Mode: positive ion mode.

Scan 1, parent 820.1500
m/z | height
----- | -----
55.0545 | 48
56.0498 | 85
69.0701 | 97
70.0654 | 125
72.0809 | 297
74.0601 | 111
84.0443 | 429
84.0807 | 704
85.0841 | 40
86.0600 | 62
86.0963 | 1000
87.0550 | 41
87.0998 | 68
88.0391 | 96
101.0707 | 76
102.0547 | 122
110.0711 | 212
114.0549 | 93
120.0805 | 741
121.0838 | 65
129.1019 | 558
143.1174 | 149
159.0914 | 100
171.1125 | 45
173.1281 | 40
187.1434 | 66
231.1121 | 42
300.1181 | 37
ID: Small ions: 159.0914 C10H11N2+, 143.1174 C7H15N2O+, 129.1019 C6H13N2O+, 120.0805 C8H10N+, 114.0549 C5H8NO2+, 110.0711 C5H8N3+, 102.0547 C4H8NO2+, 101.0707 C4H9N2O+, 88.0391 C3H6NO2+, 86.0963 C5H12N+, 86.0600 C4H8NO+, 84.0807 C5H10N+, 84.0443 C4H6NO+, 74.0601 C3H8NO+, 72.0809 C4H10N+, 70.0654 C4H8N+, 69.0701 C5H9+, 56.0498 C3H6N+. Commonly read as 120.0805 (phenylalanine immonium), 110.0711 (histidine immonium), 86.0963 (leucine or isoleucine immonium), though other structures fit. Formula: undetermined. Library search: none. Eluted at 4.1 min.

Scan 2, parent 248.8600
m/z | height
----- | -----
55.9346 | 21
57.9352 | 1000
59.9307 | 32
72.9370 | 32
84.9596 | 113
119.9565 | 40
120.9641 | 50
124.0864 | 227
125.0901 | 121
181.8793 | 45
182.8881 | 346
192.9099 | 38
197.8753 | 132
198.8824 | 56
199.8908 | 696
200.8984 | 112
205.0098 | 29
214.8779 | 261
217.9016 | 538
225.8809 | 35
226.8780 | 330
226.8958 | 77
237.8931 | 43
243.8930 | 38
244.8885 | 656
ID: Likely inorganic or metal-containing ion. Eluted at 11.9 min.

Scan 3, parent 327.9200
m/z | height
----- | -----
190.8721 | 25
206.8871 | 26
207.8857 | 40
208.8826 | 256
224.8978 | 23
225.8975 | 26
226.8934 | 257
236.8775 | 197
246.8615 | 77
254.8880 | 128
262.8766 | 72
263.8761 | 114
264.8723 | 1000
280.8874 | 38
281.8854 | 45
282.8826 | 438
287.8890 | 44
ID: Likely inorganic or metal-containing ion. Eluted at 12.0 min.

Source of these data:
Sample origin: Mus musculus
Mass spectrometer: Q Exactive
Preparation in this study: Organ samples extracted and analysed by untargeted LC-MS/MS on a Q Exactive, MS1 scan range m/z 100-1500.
Sample: sex: female
Title: ABX 3D Mouse Plates 22-28
